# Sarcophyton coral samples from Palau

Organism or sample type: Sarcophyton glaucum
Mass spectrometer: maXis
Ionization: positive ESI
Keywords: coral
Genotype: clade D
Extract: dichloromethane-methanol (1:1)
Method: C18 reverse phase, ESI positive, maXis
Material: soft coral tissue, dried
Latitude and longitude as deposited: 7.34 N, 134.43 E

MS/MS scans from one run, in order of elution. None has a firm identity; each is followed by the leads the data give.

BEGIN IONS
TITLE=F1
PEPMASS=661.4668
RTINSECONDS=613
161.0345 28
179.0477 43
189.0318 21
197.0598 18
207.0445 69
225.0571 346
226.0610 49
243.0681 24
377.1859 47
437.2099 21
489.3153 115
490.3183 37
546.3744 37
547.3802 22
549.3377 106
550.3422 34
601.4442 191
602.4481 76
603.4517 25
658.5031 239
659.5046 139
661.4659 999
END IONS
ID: Tentative composition C37H66NaO8+.

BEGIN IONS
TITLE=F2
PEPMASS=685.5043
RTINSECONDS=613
225.0574 52
226.0616 13
369.2309 48
429.2548 27
432.2474 23
558.4819 56
559.4796 13
565.4600 61
566.4667 21
567.4660 14
623.4602 31
625.4799 599 C38H66NaO5+ loss of C2H4O2
626.4836 280
627.4888 74
628.5060 13
682.4781 16
682.5966 25
683.4944 39
685.5023 999 C40H70NaO7+ (precursor)
END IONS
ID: Likely formula C40H70O7 ([M+Na]+, ion C40H70NaO7+). Estimated probability 0.87.

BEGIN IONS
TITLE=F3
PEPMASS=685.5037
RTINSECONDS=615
125.0660 19
225.0571 49
369.2318 52
370.2354 20
371.2443 19
427.2406 23
429.2548 47
430.2573 24
558.4875 25
565.4562 90
566.4628 34
623.4699 39
624.4655 25
625.4805 709 C38H66NaO5+ loss of C2H4O2
626.4835 335
627.4913 113
628.4929 20
682.4724 40
682.6010 37
683.4991 134
683.6012 19
685.5044 999 C40H70NaO7+ (precursor)
END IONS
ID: Likely formula C40H70O7 ([M+Na]+, ion C40H70NaO7+). Estimated probability 0.88.

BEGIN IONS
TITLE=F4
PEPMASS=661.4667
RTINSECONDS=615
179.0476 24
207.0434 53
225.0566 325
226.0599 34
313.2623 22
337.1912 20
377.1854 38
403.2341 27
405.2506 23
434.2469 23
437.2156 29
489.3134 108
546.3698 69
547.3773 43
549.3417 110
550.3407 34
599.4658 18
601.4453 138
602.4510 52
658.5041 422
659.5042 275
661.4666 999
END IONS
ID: Tentative composition C37H66NaO8+.

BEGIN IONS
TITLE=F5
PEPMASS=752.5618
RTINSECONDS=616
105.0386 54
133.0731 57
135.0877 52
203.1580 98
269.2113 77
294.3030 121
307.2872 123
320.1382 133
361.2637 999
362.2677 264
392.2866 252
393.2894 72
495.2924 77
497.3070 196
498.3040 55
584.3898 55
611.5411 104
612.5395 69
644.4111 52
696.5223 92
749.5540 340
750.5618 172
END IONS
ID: Tentative composition C43H79NO7P+. A better scan would help confirm this.

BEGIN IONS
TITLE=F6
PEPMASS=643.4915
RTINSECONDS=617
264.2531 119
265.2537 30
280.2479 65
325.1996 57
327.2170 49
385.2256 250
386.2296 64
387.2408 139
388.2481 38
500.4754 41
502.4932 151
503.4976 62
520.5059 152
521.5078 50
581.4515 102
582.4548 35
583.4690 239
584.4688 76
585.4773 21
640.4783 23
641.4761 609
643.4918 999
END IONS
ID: Tentative composition C38H68NaO6+. A better scan would help confirm this.

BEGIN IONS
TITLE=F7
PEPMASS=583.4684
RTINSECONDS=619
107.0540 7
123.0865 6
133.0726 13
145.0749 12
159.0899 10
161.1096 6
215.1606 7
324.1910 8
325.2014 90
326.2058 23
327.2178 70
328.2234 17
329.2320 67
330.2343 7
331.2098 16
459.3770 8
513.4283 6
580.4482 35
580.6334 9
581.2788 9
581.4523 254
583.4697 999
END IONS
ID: Tentative formulas, best first: C33H63N2O6+ (48% of fragment height).

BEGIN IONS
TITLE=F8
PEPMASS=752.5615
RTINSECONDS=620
109.0683 40
119.0556 69
121.0730 43
131.0552 36
133.0723 59
171.0938 36
175.1254 32
201.1419 32
203.1587 105
269.2082 48
294.3044 91
307.2859 103
361.2642 999
362.2671 267
363.2701 51
392.2845 243
393.2871 56
581.4524 44 C31H66O7P+
611.5355 67
612.5411 47
749.5533 52
750.5479 35
END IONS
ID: A weak lead: PE O-38:5, C43H78NO7P, [M+H]+. A better scan would help confirm this. Estimated probability 0.54.

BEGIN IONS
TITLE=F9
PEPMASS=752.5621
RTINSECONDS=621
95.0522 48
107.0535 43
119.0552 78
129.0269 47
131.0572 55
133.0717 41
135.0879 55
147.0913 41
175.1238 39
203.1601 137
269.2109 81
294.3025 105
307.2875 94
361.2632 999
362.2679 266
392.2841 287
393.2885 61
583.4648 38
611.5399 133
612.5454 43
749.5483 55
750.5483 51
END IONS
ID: Tentative composition C43H79NO7P+. A better scan would help confirm this.

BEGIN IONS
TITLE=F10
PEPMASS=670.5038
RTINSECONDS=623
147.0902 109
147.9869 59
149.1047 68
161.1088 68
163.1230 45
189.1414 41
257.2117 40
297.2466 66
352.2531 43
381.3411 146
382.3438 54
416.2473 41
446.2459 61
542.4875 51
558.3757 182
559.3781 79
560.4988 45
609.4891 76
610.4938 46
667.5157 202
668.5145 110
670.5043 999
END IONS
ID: Fragments with one fitting formula: 163.1230 C10H15N2+.

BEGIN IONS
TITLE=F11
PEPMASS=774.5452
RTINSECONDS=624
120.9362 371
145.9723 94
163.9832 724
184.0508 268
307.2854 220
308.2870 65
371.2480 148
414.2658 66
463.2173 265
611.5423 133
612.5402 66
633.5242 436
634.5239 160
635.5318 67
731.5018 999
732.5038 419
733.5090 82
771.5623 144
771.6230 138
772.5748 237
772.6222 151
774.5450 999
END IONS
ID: Tentative composition C43H78NNaO7P+. This ion alone may not settle the call.

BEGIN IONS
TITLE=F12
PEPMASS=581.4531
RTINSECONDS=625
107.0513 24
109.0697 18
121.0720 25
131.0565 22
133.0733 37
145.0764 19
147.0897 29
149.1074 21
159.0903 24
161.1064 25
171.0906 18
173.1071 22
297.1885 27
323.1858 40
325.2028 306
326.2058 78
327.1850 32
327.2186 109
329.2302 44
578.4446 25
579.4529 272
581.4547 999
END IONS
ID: Fragments with one fitting formula: 149.1074 C9H13N2+.

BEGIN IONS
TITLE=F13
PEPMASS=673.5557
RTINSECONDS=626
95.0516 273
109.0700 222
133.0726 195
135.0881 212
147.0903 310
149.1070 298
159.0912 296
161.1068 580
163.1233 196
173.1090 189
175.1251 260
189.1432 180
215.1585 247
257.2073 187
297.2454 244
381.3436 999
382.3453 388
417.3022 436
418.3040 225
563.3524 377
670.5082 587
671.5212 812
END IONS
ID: Fragments with one fitting formula: 163.1233 C10H15N2+, 149.1070 C9H13N2+.

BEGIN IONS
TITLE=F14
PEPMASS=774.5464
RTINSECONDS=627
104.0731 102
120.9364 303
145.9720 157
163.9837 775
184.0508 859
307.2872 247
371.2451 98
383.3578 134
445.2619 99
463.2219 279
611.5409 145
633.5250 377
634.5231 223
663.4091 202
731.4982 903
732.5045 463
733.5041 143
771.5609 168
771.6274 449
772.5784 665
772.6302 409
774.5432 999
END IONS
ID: Precursor loses C2H8NO4P to 633.5250.

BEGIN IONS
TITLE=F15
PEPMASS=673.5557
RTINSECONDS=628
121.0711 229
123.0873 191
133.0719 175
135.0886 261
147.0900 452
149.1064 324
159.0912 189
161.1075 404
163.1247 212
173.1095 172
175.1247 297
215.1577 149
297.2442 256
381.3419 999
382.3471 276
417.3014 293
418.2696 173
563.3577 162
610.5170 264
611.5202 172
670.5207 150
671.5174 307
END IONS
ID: No confident match or formula.

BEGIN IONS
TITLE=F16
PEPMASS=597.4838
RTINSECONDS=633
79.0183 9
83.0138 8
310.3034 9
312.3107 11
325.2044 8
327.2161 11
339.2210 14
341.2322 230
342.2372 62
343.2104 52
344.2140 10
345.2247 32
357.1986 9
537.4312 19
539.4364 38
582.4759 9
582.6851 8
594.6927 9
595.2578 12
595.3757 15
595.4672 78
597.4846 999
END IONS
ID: Tentative formulas, best first: C34H65N2O6+ (42% of fragment height).

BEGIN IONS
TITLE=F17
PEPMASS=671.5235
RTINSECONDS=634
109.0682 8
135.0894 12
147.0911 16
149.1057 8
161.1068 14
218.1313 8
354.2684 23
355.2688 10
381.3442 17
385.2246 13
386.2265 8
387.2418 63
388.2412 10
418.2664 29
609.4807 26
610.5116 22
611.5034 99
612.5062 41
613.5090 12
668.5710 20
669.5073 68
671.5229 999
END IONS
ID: Unknown.

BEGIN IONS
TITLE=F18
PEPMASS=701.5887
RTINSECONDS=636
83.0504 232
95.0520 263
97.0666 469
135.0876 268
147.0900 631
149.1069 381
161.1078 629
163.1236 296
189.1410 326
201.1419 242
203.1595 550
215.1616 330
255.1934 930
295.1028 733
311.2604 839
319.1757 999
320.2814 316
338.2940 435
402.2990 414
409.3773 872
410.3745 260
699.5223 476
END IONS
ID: Fragments with one fitting formula: 163.1236 C10H15N2+, 149.1069 C9H13N2+.

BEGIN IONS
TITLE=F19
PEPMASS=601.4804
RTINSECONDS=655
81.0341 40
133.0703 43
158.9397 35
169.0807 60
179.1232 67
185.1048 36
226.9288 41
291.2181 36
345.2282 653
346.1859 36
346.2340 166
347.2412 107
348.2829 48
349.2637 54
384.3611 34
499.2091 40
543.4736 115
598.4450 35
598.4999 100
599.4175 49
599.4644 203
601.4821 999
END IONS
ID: Tentative formulas, best first: C33H65N2O7+ (43% of fragment height).

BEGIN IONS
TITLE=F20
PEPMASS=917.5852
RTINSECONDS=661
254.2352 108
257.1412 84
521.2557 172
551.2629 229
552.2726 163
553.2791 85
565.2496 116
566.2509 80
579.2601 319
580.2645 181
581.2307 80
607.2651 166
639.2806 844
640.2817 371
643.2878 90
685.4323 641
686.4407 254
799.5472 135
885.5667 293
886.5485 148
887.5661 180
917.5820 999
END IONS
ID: Unassigned.

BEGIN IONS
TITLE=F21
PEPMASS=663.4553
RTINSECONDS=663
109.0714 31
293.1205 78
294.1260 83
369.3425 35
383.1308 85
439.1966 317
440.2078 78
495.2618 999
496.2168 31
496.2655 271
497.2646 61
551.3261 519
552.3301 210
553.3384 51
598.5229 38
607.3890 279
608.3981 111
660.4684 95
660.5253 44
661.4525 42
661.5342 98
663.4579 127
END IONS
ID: The ion is C42H64O4P+. A better scan would help confirm this.

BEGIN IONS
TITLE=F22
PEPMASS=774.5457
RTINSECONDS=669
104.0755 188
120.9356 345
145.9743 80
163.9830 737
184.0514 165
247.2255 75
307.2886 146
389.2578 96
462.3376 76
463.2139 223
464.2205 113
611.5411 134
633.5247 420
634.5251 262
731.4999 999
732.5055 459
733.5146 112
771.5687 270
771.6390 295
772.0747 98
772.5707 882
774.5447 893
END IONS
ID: Precursor loses C2H8NO4P to 633.5247.
